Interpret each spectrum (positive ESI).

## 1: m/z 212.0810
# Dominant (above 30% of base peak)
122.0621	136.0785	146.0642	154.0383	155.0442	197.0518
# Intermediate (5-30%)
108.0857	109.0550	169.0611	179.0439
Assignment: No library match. No formula scored well. RT = 4.7 min

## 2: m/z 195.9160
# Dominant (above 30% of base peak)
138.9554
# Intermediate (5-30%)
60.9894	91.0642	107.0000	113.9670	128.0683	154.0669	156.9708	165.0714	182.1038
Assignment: Reads as inorganic or metal-containing ion. This scan alone may not settle the call. Confidence 0.78. RT = 4.7 min

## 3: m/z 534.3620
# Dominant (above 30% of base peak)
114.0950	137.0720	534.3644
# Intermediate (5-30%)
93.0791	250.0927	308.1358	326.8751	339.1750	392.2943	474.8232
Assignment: Best ion formula, uncertain: C34H48NO4+. This scan alone may not settle the call. Some main peaks are unassigned, so the spectrum may be mixed. RT = 4.9 min

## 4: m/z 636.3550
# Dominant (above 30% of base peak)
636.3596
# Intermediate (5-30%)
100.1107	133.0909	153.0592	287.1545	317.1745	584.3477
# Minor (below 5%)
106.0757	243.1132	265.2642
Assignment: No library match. No formula scored well. RT = 5.2 min

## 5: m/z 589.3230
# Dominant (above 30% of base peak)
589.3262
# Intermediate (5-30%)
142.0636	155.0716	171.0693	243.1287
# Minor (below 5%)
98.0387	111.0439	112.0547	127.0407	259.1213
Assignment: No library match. No formula scored well. Low-mass fragments fit 155.0716 C8H11O3+. RT = 6.1 min

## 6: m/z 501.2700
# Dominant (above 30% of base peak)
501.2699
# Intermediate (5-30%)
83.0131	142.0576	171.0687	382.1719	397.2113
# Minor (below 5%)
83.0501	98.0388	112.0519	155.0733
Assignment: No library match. No formula scored well. Low-mass fragments fit 83.0501 C5H7O+, 83.0131 C4H3O2+. RT = 6.2 min

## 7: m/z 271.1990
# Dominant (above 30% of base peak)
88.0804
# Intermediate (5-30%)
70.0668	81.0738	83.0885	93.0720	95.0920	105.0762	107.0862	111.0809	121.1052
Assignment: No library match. No formula scored well. RT = 6.4 min

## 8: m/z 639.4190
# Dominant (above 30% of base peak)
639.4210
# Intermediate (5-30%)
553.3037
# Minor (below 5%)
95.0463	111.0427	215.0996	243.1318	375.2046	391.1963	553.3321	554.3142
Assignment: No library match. No formula scored well. RT = 6.5 min

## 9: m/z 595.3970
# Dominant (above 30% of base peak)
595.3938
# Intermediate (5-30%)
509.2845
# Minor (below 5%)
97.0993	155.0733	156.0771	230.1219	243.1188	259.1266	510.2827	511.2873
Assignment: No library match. No formula scored well. Low-mass fragments fit 156.0771 C6H10N3O2+. RT = 6.6 min

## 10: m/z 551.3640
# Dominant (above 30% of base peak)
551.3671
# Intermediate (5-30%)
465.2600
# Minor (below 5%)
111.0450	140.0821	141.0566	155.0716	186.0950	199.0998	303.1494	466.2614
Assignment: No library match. No formula scored well. Low-mass fragments fit 155.0716 C8H11O3+, 140.0821 C6H10N3O+, 111.0450 C6H7O2+. RT = 6.7 min

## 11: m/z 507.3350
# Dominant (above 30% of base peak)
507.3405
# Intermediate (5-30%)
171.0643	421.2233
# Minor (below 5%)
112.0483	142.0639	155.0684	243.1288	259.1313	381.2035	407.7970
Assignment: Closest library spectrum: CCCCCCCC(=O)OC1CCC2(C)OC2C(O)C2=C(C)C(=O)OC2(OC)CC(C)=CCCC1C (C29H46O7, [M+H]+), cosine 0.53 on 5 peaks; too weak to name it. No formula scored well. RT = 6.8 min

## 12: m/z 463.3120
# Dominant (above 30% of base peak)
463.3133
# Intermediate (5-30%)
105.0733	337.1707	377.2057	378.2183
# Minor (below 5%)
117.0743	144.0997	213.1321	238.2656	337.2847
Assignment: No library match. No formula scored well. RT = 6.8 min

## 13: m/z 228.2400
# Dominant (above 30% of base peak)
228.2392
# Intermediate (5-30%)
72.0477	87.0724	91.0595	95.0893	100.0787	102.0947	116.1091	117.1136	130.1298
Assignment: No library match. No formula scored well. RT = 6.9 min

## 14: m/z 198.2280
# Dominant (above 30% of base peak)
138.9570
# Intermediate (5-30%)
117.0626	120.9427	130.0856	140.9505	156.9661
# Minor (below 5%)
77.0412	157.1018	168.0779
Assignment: Reads as inorganic or metal-containing ion. Confidence 0.80. RT = 7.0 min

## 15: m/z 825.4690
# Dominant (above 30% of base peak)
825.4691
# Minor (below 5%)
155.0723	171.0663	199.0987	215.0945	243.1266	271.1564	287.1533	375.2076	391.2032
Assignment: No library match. No formula scored well. RT = 8.0 min

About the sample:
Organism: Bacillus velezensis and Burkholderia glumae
Mass spectrometer: Xevo G2 Q-Tof
Preparation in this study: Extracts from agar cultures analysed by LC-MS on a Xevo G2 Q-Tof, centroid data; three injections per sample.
Setting: interaction zone
Treatment: co-culture with B. glumae
Study: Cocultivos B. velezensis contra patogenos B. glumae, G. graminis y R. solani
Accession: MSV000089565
